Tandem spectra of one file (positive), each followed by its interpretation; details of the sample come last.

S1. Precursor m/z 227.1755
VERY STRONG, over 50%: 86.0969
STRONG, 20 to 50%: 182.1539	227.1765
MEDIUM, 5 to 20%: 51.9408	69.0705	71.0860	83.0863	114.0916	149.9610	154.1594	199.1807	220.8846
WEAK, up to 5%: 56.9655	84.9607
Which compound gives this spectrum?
[M+H]+ of C12H22N2O2; a weak lead is Cyclo(L-leucyl-leucyl), CC(C)CC1NC(=O)C(CC(C)C)NC1=O or something close to it. Likely class: Carboxylic acids and derivatives. Estimated probability 0.52. Retention 14.4 min.
Assigned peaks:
227.1765 C12H23N2O2+ precursor
199.1807 C11H23N2O+ loss of CO
182.1539 C11H20NO+ loss of CH3NO
154.1594 C10H20N+ loss of C2H3NO2
114.0916 C6H12NO+ loss of C6H11NO
86.0969 C5H12N+ loss of C7H11NO2
83.0863 C6H11+ loss of C6H12N2O2
71.0860 C5H11+ loss of C7H12N2O2
69.0705 C5H9+ loss of C7H14N2O2
Candidates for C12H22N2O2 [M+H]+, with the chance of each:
Cyclo(L-leucyl-leucyl), CC(C)CC1NC(=O)C(CC(C)C)NC1=O 0.30
Cyclo-(Leu-Ile), CCC(C)C1N=C(O)C(CC(C)C)N=C1O 0.04
something else 0.66

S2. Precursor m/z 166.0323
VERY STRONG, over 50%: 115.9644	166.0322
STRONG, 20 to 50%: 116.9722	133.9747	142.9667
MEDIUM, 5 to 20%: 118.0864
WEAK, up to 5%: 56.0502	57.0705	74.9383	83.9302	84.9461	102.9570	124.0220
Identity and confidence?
Likely inorganic or metal-containing ion. Estimated probability 0.80. Retention 14.4 min.

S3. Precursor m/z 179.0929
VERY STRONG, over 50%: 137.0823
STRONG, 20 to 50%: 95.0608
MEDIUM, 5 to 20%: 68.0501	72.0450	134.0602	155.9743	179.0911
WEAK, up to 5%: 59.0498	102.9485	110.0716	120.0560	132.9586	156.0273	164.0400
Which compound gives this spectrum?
Best ion formula, uncertain: C8H11N4O+. A better scan would help confirm this. Estimated probability 0.87. Retention 14.3 min.
Assigned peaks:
179.0911 C8H11N4O+ precursor
137.0823 C6H9N4+ loss of C2H2O
120.0560 C6H6N3+ loss of C2H5NO
95.0608 C5H7N2+ loss of C3H4N2O
72.0450 C3H6NO+ loss of C5H5N3
68.0501 C4H6N+ loss of C4H5N3O

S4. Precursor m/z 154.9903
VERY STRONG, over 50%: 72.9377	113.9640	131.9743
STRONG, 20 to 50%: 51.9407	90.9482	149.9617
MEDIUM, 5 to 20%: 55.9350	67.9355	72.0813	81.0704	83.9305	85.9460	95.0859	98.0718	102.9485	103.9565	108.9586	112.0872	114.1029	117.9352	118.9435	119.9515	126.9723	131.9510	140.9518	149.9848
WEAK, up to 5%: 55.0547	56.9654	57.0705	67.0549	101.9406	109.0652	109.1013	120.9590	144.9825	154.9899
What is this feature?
Likely inorganic or metal-containing ion. Estimated probability 0.80. Retention 14.4 min.

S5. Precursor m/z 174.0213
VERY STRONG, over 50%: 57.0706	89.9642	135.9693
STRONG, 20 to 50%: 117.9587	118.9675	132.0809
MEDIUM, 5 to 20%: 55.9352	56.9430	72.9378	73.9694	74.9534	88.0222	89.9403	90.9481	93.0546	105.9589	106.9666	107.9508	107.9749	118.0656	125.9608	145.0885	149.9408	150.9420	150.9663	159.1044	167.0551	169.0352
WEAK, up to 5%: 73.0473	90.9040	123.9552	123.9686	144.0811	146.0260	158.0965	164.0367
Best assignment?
Likely inorganic or metal-containing ion. Estimated probability 0.80. Retention 14.4 min.

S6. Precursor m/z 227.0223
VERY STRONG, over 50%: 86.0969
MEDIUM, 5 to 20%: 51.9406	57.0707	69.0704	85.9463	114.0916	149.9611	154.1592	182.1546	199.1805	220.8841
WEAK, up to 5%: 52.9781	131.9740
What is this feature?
Fragments with one fitting formula: 69.0704 C5H9+. Retention 14.4 min.

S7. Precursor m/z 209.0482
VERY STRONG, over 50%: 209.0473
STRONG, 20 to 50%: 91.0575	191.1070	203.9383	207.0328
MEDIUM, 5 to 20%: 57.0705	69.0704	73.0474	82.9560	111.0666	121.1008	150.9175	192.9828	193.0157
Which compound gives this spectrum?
Fragments with one fitting formula: 111.0666 C4H7N4+, 69.0704 C5H9+. Retention 14.4 min.

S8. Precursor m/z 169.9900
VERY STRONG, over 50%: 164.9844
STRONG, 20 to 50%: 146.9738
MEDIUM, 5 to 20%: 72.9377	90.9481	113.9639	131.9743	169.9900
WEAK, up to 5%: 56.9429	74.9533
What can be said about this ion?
Likely inorganic or metal-containing ion. Estimated probability 0.80. Retention 14.4 min.

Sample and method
MS platform: Q Exactive HF
Preparation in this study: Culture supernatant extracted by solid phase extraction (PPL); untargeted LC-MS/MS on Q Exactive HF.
Sample: material: culture supernatant; extract: solid phase extraction (PPL)
Project: Iron Oxidizing Bacteria Exo-Metabolomics
